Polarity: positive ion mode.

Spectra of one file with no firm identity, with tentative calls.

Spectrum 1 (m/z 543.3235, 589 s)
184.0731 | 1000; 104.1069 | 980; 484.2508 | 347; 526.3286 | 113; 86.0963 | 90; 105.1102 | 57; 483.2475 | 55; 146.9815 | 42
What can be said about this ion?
Ion formula probably C26H50NNaO7P+. What was isolated is the M+1 isotope of that ion. (p = 0.84)

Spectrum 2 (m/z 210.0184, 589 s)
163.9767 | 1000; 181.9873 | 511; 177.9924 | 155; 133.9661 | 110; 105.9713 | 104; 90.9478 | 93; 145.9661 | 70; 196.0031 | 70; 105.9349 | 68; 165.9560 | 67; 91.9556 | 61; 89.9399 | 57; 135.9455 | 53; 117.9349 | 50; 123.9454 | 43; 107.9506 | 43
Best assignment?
Likely inorganic or metal-containing ion. (p = 0.80)

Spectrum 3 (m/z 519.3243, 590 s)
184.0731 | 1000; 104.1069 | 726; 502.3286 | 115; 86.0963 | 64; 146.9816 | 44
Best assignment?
Low-mass fragments fit 104.1069 C5H14NO+, 86.0963 C5H12N+.

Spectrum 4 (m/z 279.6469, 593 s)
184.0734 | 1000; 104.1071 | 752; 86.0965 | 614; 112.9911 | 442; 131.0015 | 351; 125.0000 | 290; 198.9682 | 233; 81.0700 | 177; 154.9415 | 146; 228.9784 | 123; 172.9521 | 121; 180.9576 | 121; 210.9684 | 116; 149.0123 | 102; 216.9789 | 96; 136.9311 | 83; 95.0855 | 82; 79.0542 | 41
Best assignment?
Unknown.

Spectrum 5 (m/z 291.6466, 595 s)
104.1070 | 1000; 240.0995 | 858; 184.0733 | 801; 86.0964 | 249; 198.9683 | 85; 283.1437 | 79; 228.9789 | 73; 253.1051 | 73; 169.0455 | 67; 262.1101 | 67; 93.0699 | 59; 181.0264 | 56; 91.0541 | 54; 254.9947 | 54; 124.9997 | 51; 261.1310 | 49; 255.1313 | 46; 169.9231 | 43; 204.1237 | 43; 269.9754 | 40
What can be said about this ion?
Low-mass fragments fit 91.0541 C7H7+, 86.0964 C5H12N+.

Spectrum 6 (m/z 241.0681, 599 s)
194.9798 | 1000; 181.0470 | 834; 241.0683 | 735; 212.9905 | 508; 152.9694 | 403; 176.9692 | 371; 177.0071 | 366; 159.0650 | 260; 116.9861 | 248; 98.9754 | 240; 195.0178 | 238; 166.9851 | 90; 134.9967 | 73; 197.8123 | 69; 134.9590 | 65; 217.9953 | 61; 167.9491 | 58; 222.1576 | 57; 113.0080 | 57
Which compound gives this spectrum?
The ion is C9H14NaO6+. Some main peaks are unassigned, so the spectrum may be mixed.

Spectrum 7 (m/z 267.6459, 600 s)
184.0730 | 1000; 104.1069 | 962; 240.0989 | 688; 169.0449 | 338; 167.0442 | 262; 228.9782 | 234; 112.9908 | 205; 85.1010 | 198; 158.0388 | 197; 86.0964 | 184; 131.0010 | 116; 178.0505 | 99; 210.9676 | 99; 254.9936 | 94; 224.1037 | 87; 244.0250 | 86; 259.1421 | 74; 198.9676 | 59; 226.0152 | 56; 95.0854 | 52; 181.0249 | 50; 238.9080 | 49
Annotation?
Unknown.

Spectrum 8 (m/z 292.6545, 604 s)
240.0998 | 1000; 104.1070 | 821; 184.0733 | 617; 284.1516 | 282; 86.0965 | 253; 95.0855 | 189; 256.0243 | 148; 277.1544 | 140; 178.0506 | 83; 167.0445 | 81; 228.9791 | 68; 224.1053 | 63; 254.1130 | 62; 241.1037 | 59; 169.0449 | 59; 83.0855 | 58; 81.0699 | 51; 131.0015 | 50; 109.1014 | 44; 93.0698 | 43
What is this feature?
Low-mass fragments fit 86.0965 C5H12N+, 83.0855 C6H11+, 81.0699 C6H9+.

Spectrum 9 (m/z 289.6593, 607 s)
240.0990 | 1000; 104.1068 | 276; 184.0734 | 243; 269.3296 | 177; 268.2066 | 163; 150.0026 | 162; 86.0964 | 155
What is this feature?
Low-mass fragments fit 86.0964 C5H12N+.

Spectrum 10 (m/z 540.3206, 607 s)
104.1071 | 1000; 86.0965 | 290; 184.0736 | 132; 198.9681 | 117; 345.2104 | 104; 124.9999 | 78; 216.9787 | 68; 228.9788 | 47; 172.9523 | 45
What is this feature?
Low-mass fragments fit 104.1071 C5H14NO+, 86.0965 C5H12N+.

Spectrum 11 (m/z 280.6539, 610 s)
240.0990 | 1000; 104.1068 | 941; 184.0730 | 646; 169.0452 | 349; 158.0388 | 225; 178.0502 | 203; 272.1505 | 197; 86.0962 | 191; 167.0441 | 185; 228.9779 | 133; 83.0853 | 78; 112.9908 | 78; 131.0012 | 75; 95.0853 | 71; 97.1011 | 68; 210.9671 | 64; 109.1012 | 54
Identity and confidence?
Not annotated.

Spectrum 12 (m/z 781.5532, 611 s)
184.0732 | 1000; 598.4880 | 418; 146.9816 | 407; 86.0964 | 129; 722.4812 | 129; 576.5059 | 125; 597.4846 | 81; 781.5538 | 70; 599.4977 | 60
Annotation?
Precursor loses C3H9N to 722.4812. Low-mass fragments fit 86.0964 C5H12N+.

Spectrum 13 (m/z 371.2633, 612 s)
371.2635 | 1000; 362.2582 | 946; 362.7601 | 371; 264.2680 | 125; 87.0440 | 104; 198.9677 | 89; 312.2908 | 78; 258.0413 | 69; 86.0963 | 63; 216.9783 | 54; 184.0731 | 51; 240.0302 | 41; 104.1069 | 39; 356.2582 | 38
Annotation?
Low-mass fragments fit 87.0440 C4H7O2+, 86.0963 C5H12N+.

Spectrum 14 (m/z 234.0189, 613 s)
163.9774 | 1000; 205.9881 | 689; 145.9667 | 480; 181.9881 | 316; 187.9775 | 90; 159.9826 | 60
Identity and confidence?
Likely inorganic or metal-containing ion. (p = 0.65)

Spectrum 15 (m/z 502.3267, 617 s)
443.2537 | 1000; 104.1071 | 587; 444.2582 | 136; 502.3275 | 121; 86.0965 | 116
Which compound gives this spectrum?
Ion C24H50NNaO6P+, likely [M+Na]+ of C24H50NO6P; structure open. (p = 1.00).
Assigned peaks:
  86.0965 C5H12N+
  104.1071 C5H14NO+
  443.2537 C21H41NaO6P+ (loss of C3H9N)
  502.3275 C24H50NNaO6P+ precursor

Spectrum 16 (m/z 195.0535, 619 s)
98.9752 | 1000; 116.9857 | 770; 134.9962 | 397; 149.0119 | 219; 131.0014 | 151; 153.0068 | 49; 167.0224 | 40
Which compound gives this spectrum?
Probably not a sample metabolite as such: calcium adduct ion, CaC5H15O5+. (p = 0.92)

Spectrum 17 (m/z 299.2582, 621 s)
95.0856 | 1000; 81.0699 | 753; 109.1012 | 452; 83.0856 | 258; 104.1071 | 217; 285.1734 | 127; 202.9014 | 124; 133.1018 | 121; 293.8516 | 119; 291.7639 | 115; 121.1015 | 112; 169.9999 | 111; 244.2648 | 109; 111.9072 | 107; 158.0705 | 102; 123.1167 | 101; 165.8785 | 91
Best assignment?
Ion C18H35O3+, likely [M+H]+ of C18H34O3; structure open. (p = 0.84).
Assigned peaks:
  81.0699 C6H9+
  83.0856 C6H11+
  95.0856 C7H11+
  109.1012 C8H13+
  121.1015 C9H13+
  123.1167 C9H15+
  133.1018 C10H13+

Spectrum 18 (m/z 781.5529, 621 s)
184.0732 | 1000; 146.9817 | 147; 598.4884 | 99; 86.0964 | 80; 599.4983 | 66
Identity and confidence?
The ion is C42H80NNaO8P+. What was isolated is the M+1 isotope of that ion. (p = 0.91)

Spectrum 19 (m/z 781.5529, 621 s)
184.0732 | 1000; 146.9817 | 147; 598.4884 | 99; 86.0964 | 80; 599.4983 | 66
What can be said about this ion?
The ion is C42H80NNaO8P+. What was isolated is the M+1 isotope of that ion. (p = 0.91)

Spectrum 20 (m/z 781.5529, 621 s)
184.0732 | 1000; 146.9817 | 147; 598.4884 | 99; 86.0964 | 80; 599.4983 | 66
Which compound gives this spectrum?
The ion is C42H80NNaO8P+. What was isolated is the M+1 isotope of that ion. (p = 0.91)

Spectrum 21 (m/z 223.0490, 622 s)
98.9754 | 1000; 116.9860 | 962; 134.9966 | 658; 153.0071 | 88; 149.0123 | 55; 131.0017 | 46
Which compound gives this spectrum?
Probably not a sample metabolite as such: calcium adduct ion, CaC6H15O6+. (p = 0.97)

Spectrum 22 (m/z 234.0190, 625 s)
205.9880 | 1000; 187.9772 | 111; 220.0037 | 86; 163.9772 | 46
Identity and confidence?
Likely inorganic or metal-containing ion. (p = 0.80)
